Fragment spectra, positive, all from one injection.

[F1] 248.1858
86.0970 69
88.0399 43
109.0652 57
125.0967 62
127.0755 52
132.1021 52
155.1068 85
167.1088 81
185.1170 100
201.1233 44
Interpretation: Ion formula probably C12H26NO4+. Estimated probability 0.78. It comes off at 44 s.
Peak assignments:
- 185.1170: C10H17O3+ (C2H9NO lost)
- 155.1068: C9H15O2+ (C3H11NO2 lost)
- 127.0755: C7H11O2+
- 109.0652: C7H9O+

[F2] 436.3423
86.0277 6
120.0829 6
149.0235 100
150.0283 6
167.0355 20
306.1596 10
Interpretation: Ion formula probably C26H46NO4+. This scan alone may not settle the call. Estimated probability 0.86. It comes off at 52 s.
Peak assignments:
- 149.0235: C8H5O3+

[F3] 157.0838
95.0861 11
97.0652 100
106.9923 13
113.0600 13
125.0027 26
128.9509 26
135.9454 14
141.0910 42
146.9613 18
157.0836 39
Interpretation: Ion formula probably C6H14NaO3+. The call may need more than this one scan. It comes off at 46 s.

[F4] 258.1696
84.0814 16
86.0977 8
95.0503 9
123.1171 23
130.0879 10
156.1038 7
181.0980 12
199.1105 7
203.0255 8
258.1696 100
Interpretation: Ion formula probably C13H24NO4+. This scan alone may not settle the call. It comes off at 51 s.

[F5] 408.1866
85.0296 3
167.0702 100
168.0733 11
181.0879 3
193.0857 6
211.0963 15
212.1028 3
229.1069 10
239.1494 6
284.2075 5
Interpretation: [M+NH4]+ of C17H26O10; a weak lead is COc1cc(CC(O)CO)cc(OC)c1OC1OC(CO)C(O)C(O)C1O or something close to it. Estimated probability 0.53. It comes off at 43 s.
Peak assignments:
- 239.1494: C10H23O6+
- 229.1069: C11H17O5+
- 211.0963: C11H15O4+
- 193.0857: C11H13O3+
- 167.0702: C9H11O3+
Candidates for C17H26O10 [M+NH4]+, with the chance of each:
- COc1cc(CC(O)CO)cc(OC)c1OC1OC(CO)C(O)C(O)C1O: 53%
- Todatriol glucoside, COc1cc(CC(O)COC2OC(CO)C(O)C(O)C2O)cc(O)c1OC: 10%
- COc1cc(CC(O)COC2OC(CO)C(O)C(O)C2O)cc(OC)c1O: 6%
- none of these: 31%

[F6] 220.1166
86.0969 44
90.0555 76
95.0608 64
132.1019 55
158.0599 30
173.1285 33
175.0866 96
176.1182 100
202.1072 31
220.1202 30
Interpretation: Ion formula probably C9H18NO5+. It comes off at 39 s.

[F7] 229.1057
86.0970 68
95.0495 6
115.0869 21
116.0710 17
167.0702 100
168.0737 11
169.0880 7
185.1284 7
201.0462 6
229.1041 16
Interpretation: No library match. Formula: undetermined. Low-mass fragments fit 95.0495 C6H7O+, 86.0970 C5H12N+. Commonly read as 86.0970 (leucine or isoleucine immonium), though other structures fit. It comes off at 44 s.

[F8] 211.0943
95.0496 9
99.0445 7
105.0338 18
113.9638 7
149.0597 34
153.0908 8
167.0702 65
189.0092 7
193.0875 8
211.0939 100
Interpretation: Ion formula probably C9H16NaO4+. This scan alone may not settle the call. It comes off at 41 s.

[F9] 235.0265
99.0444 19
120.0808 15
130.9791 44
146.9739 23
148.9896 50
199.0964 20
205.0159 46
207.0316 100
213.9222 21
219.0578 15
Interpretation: Likely iron adduct ion: FeC7H15O5+. Estimated probability 0.87. It comes off at 44 s.

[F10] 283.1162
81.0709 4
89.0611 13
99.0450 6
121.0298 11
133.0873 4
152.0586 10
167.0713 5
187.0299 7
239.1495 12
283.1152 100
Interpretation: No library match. Formula: undetermined. It comes off at 49 s.

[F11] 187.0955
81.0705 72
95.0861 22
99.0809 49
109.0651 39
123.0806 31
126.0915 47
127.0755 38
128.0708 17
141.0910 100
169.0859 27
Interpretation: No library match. Formula: undetermined. Neutral losses: H2O to 169.0859, CH2O2 to 141.0910, C2H4O2 to 127.0755. Low-mass fragments fit 141.0910 C8H13O2+, 128.0708 C6H10NO2+, 127.0755 C7H11O2+, 126.0915 C7H12NO+, 109.0651 C7H9O+, 99.0809 C6H11O+, 95.0861 C7H11+, 81.0705 C6H9+. It comes off at 54 s.

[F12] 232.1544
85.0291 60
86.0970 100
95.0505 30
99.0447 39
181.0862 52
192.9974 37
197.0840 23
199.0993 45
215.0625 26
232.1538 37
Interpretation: The ion is C11H22NO4+. It comes off at 49 s.

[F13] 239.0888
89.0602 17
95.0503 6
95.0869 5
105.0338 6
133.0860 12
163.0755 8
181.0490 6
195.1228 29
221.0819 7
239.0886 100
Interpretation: The ion is C10H16NaO5+. This scan alone may not settle the call. It comes off at 47 s.

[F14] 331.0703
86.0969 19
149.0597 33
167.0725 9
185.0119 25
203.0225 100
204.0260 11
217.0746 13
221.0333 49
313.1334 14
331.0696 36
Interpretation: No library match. Formula: undetermined. Neutral losses: C6H10O4 to 185.0119. Low-mass fragments fit 86.0969 C5H12N+. Commonly read as 86.0969 (leucine or isoleucine immonium), though other structures fit. It comes off at 55 s.

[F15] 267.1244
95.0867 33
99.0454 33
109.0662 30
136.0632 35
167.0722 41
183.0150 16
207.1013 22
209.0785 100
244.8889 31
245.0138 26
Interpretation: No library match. Formula: undetermined. It comes off at 51 s.

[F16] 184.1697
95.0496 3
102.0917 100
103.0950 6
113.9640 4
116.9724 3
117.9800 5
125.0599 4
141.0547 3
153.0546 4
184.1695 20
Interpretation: Likely formula C11H21NO ([M+H]+, ion C11H22NO+). Estimated probability 0.75. It comes off at 39 s.
Peak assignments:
- 184.1695: C11H22NO+ precursor
- 102.0917: C5H12NO+ (C6H10 lost)

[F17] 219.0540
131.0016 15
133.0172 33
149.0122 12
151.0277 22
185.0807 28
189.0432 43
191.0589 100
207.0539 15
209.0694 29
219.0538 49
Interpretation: Likely iron adduct ion: FeC5H15N4O2+. This scan alone may not settle the call. Estimated probability 0.87. It comes off at 43 s.

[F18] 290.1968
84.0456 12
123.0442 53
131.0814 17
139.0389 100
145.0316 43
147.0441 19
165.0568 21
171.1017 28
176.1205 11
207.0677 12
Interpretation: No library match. Formula: undetermined. Low-mass fragments fit 171.1017 C9H15O3+. It comes off at 51 s.

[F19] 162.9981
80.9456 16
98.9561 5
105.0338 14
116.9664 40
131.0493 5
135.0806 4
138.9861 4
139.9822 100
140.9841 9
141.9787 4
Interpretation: Reads as inorganic or metal-containing ion. Estimated probability 0.80. It comes off at 49 s.

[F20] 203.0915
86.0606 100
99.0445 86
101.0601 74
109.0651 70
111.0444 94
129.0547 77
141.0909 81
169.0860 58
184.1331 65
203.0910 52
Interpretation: The ion is C9H15O5+. This scan alone may not settle the call. Estimated probability 0.95. It comes off at 48 s.
Peak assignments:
- 203.0910: C9H15O5+ precursor
- 141.0909: C8H13O2+ (CH2O3 lost)
- 129.0547: C6H9O3+ (C3H6O2 lost)
- 111.0444: C6H7O2+ (C3H8O3 lost)
- 109.0651: C7H9O+ (C2H6O4 lost)
- 101.0601: C5H9O2+
- 99.0445: C5H7O2+

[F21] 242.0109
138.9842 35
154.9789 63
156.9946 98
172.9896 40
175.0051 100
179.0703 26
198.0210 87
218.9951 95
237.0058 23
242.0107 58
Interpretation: Likely iron adduct ion: FeC8H12NO4+. Estimated probability 0.91. It comes off at 54 s.

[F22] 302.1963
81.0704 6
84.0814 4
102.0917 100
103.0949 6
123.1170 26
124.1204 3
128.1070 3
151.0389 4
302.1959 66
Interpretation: Tentatively CC1(C)CC(OC(=O)CCC(=O)O)CC(C)(C)N1CCO (C15H27NO5, [M+H]+). Estimated probability 0.66. It comes off at 53 s.
Peak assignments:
- 302.1959: C15H28NO5+ precursor
- 123.1170: C9H15+
- 102.0917: C5H12NO+
- 81.0704: C6H9+
Candidates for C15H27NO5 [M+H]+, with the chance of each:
- CC1(C)CC(OC(=O)CCC(=O)O)CC(C)(C)N1CCO: 66%
- CC1(C)CC(O)CC(C)(C)N1CCOC(=O)CCC(=O)O: 5%
- CCON1C(C)(C)CC(OC(=O)CCC(=O)O)CC1(C)C: 4%
- CC(O)N1C(C)(C)CC(OC(=O)CCC(=O)O)CC1(C)C: 3%
- none of these: 22%

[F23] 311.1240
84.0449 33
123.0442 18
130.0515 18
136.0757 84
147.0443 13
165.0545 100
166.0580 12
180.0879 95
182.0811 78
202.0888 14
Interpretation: [M+H]+ of C14H18N2O6, probably Glutamyltyrosine, NC(CCC(=O)NC(Cc1ccc(O)cc1)C(=O)O)C(=O)O. Estimated probability 0.86. It comes off at 40 s.
Peak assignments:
- 182.0811: C9H12NO3+ (piece *NC(Cc1ccc(O)cc1)C(=O)O)
- 180.0879: C6H14NO5+
- 165.0545: C9H9O3+ (piece *C(Cc1ccc(O)cc1)C(=O)O)
- 147.0443: C9H7O2+
- 136.0757: C8H10NO+ tyrosine immonium
- 123.0442: C7H7O2+
- 84.0449: C4H6NO+
Candidates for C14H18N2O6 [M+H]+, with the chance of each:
- Glutamyltyrosine, NC(CCC(=O)NC(Cc1ccc(O)cc1)C(=O)O)C(=O)O: 86%
- none of these: 14%

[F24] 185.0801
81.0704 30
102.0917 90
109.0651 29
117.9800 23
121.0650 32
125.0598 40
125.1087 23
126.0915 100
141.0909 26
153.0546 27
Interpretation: Likely formula C9H12O4 ([M+H]+, ion C9H13O4+). Estimated probability 0.76. It comes off at 42 s.
Peak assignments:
- 153.0546: C8H9O3+ (CH4O lost)
- 141.0909: C8H13O2+ (CO2 lost)
- 125.0598: C7H9O2+ (C2H4O2 lost)
- 121.0650: C8H9O+ (CH2O2 + H2O lost)
- 109.0651: C7H9O+ (C2H4O3 lost)
- 81.0704: C6H9+
Candidates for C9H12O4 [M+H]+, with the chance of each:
- Vanylglycol, COc1cc(C(O)CO)ccc1O: 15%
- none of these: 85%

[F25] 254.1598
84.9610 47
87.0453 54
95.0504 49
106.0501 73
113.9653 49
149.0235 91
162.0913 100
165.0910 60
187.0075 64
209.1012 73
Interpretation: The ion is C10H24NO6+. This scan alone may not settle the call. It comes off at 38 s.

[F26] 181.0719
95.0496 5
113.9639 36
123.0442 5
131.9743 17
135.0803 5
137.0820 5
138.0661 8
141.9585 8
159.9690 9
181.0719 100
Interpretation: Ion formula probably C7H9N4O2+. It comes off at 39 s.

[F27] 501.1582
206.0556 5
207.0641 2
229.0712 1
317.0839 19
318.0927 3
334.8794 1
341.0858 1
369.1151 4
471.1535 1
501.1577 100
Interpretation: [M+Na]+ of C20H30O13; a weak lead is COc1cc(OC)c(OC2OC(COC3OCC(O)(CO)C3O)C(O)C(O)C2O)c(OC)c1 or something close to it. Likely class: Organooxygen compounds. Estimated probability 0.50. It comes off at 42 s.
Peak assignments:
- 501.1577: C20H30NaO13+ precursor
- 369.1151: C15H22NaO9+
- 341.0858: C13H18NaO9+
- 317.0839: C11H18NaO9+
- 229.0712: C10H13O6+
- 207.0641: C9H12NaO4+
- 206.0556: C9H11NaO4+•

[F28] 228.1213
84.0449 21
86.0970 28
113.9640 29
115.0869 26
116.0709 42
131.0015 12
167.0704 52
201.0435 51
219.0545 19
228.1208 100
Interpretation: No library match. Formula: undetermined. Low-mass fragments fit 116.0709 C5H10NO2+, 86.0970 C5H12N+. Commonly read as 86.0970 (leucine or isoleucine immonium), though other structures fit. It comes off at 39 s.

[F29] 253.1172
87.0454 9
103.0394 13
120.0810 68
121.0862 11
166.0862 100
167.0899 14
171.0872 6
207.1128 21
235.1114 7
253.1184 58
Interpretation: Likely formula C12H16N2O4 ([M+H]+, ion C12H17N2O4+). This scan alone may not settle the call. Estimated probability 0.84. It comes off at 54 s.
Peak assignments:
- 253.1184: C12H17N2O4+ precursor
- 207.1128: C11H15N2O2+ (CH2O2 lost)
- 166.0862: C9H12NO2+ (C3H5NO2 lost)
- 120.0810: C8H10N+
- 103.0394: C4H7O3+

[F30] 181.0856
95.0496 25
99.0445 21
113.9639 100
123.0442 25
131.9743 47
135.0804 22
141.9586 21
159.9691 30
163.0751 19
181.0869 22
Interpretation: Ion formula probably C10H13O3+. It comes off at 47 s.

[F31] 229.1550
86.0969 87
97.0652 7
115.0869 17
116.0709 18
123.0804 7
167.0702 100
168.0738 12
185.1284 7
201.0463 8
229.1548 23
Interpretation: Likely formula C11H20N2O3 ([M+H]+, ion C11H21N2O3+). Estimated probability 0.94. It comes off at 44 s.
Peak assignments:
- 229.1548: C11H21N2O3+ precursor
- 185.1284: C9H17N2O2+ (C2H4O lost)
- 116.0709: C5H10NO2+
- 115.0869: C5H11N2O+
- 97.0652: C6H9O+
- 86.0969: C5H12N+
Candidates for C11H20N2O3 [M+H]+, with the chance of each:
- Leucylproline, CC(C)CC(N)C(=O)N1CCCC1C(=O)O: 9%
- H-Ile-Pro-OH, CCC(C)C(N)C(=O)N1CCCC1C(=O)O: 3%
- none of these: 88%

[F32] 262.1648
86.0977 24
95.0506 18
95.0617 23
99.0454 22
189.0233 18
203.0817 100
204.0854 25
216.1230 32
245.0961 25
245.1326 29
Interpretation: Ion formula probably C12H24NO5+. This scan alone may not settle the call. It comes off at 37 s.

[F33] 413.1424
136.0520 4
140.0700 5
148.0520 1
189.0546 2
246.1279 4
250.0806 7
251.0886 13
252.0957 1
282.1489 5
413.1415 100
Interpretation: Likely formula C17H26O10 ([M+Na]+, ion C17H26NaO10+). It comes off at 43 s.

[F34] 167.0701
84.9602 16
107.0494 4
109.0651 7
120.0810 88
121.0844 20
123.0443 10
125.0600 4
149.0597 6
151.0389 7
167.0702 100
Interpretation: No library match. Formula: undetermined. Low-mass fragments fit 123.0443 C7H7O2+, 109.0651 C7H9O+, 107.0494 C7H7O+. It comes off at 41 s.

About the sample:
Listed for the study as a whole: Homo sapiens, environmental samples
Mass spectrometer: Orbitrap (Q-Exactive)
Preparation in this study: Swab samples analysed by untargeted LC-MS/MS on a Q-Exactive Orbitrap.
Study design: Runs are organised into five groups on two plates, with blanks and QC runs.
Sample: material: swab
